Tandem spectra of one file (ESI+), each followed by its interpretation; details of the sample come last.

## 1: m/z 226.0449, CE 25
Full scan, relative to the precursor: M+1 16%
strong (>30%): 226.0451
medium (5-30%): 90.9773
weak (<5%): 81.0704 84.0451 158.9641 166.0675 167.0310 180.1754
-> Reads as inorganic or metal-containing ion. Observed at 49 s.

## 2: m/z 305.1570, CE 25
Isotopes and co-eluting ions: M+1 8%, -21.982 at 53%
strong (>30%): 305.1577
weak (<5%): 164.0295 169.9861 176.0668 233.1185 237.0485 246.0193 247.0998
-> Composition C12H26NaO7+; not identified further. Another ion of the same compound would help confirm this. Observed at 49 s.

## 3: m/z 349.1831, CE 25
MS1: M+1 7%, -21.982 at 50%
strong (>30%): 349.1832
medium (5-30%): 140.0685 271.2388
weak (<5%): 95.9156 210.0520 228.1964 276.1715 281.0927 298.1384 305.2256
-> Composition C14H30NaO8+; not identified further. Another ion of the same compound would help confirm this. Observed at 49 s.

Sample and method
Organism or sample type: Homo sapiens
MS platform: Thermo Q Exactive Orbitrap
This injection: material: renal cancer cells; medium: DMEM with 10% fetal bovine serum; genotype: STBD1 knockdown (shSTBD1); method: positive ion mode; extract: methanol-chloroform lipid extraction; strain: RCC4
Title: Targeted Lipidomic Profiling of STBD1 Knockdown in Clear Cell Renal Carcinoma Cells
